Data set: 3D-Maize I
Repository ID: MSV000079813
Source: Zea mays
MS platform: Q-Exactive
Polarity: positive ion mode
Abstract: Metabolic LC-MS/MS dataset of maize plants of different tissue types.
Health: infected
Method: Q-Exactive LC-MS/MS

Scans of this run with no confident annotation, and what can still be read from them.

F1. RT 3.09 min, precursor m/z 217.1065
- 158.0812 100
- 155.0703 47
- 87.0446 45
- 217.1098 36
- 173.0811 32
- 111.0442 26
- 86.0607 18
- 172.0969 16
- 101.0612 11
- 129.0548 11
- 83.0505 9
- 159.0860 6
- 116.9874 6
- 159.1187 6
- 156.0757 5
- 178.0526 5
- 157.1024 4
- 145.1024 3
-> Tentative composition C10H17O5+. May be an in-source fragment. (p = 0.69).
Peak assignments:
- m/z 217.1098 precursor
- m/z 173.0811 C8H13O4+ (C2H4O lost)
- m/z 155.0703 C8H11O3+ (C2H6O2 lost)
- m/z 129.0548 C6H9O3+ (C4H8O2 lost)
- m/z 111.0442 C6H7O2+ (C4H10O3 lost)
- m/z 87.0446 C4H7O2+ (C6H10O3 lost)

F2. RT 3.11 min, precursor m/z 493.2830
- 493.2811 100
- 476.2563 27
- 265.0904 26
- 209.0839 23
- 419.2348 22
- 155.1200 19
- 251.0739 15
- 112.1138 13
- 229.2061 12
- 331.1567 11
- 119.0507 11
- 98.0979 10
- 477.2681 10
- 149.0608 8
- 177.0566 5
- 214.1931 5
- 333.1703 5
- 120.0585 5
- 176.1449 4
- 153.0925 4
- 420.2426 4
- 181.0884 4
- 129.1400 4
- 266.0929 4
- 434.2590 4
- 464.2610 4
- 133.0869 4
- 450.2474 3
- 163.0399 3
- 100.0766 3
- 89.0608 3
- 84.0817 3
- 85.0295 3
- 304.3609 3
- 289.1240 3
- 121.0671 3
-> C28H37N4O4+; most likely C28H36N4O4 as [M+H]+. No structure assigned. This scan alone may not settle the call. (p = 0.73).
Ranked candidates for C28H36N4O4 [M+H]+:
- 0.28 O=C1C2c3cc(ccc3OC2c2ccc(O)cc2)C2CC(O)=NCCCN1CCCCNCCCN2
- 0.08 O=C1CC2NCCCNCCCCN(CCCN1)C(=O)C=Cc1ccc(O)c(c1)Oc1ccc2cc1
- 0.04 O=C1CC2NCCCNCCCCN(CCCN1)C(=O)C1c3c(cccc32)OC1c1ccc(O)cc1
- 0.60 none of these
Peak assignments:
- m/z 493.2811 precursor
- m/z 476.2563 C28H34N3O4+ (NH3 lost)
- m/z 434.2590 C27H34N2O3+•
- m/z 420.2426 C26H32N2O3+•
- m/z 419.2348 C26H31N2O3+ (C2H6N2O lost)
- m/z 333.1703 C20H21N4O+ (C8H16O3 lost)
- m/z 331.1567 C20H19N4O+ (C8H18O3 lost)
- m/z 289.1240 C20H17O2+
- m/z 265.0904 C20H11N+•
- m/z 181.0884 C13H11N+•
- m/z 163.0399 C9H7O3+
- m/z 149.0608 C9H9O2+
- m/z 100.0766 C5H10NO+
- m/z 85.0295 C4H5O2+
- m/z 84.0817 C5H10N+

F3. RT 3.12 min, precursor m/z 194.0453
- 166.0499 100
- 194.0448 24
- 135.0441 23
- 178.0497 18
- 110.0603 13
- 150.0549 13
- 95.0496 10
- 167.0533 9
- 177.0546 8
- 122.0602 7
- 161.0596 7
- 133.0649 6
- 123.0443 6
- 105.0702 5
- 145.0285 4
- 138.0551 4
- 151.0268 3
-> Ion formula C9H8NO4+; adduct and structure open. (p = 0.90).
Ranked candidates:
- 0.30 DIMBOA, COc1ccc2c(c1)OC(O)C(=O)N2O as [M+H-H2O]+
- 0.05 6-methoxy-2-oxo-1,3-benzoxazole-3-carbaldehyde, COc1ccc2c(c1)oc(=O)n2C=O as [M+H]+
- 0.65 none of these
Peak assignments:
- m/z 194.0448 precursor
- m/z 166.0499 C8H8NO3+ (CO lost)
- m/z 150.0549 C8H8NO2+ (CO2 lost)
- m/z 135.0441 C8H7O2+ (CHNO2 lost)
- m/z 123.0443 C7H7O2+ (C2HNO2 lost)
- m/z 122.0602 C7H8NO+ (C2O3 lost)
- m/z 110.0603 C6H8NO+ (C3O3 lost)
- m/z 95.0496 C6H7O+ (C3HNO3 lost)

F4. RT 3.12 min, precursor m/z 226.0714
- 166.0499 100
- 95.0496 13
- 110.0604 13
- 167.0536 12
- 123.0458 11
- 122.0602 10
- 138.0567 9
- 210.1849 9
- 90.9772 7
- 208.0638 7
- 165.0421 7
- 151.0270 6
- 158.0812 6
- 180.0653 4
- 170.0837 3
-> Tentatively HDMBOA, COc1ccc2c(c1)OC(O)C(=O)N2OC (C10H11NO5, [M+H]+). (p = 0.64).
Ranked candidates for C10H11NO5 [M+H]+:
- 0.64 HDMBOA, COc1ccc2c(c1)OC(O)C(=O)N2OC
- 0.04 4-hydroxy-2,7-dimethoxy-1,4-benzoxazin-3-one, COc1ccc2c(c1)OC(OC)C(=O)N2O
- 0.03 COC(=O)C(=O)Nc1cc(OC)ccc1O (in silico)
- 0.29 none of these
Peak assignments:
- m/z 166.0499 C8H8NO3+ (C2H4O2 lost)
- m/z 122.0602 C7H8NO+ (C3H4O4 lost)
- m/z 110.0604 C6H8NO+ (C4H4O4 lost)
- m/z 95.0496 C6H7O+ (C4H5NO4 lost)

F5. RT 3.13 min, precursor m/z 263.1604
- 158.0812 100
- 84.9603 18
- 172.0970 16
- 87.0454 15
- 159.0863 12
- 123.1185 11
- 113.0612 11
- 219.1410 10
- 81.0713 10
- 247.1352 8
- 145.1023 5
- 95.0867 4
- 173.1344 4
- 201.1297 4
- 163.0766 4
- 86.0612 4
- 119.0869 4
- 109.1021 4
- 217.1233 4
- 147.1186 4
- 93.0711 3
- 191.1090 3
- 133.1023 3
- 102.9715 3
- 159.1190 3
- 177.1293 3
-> Tentative composition C11H23N2O5+. This scan alone may not settle the call. (p = 0.78).
Peak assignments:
- m/z 172.0970 C8H14NO3+ (C3H9NO2 lost)
- m/z 163.0766 C10H11O2+ (CH12N2O3 lost)
- m/z 158.0812 C7H12NO3+ (C4H11NO2 lost)
- m/z 95.0867 C7H11+ (C4H12N2O5 lost)

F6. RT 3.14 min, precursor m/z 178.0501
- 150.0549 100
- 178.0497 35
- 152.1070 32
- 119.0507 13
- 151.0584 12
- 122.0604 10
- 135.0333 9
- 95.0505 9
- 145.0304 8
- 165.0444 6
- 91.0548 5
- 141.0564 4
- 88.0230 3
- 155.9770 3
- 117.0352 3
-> C9H8NO3+; most likely C9H7NO3 as [M+H]+. No structure assigned. This scan alone may not settle the call. (p = 0.81).
Peak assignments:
- m/z 178.0497 precursor
- m/z 150.0549 C8H8NO2+ (CO lost)
- m/z 122.0604 C7H8NO+ (C2O2 lost)
- m/z 91.0548 C7H7+ (C2HNO3 lost)

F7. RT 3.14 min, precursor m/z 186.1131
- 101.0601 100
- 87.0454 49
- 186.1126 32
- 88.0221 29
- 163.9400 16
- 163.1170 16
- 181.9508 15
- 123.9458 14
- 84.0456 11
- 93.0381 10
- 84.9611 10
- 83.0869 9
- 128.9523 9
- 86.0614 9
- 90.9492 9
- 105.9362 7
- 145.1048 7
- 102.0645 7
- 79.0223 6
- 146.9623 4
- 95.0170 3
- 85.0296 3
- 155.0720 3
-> Tentative composition C9H16NO3+.

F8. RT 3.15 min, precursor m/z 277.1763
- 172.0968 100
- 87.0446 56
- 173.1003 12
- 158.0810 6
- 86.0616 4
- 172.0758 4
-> Tentative composition C12H25N2O5+. (p = 0.90).
Peak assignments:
- m/z 172.0968 C8H14NO3+ (C4H11NO2 lost)
- m/z 158.0810 C7H12NO3+ (C5H13NO2 lost)
- m/z 87.0446 C4H7O2+ (C8H18N2O3 lost)
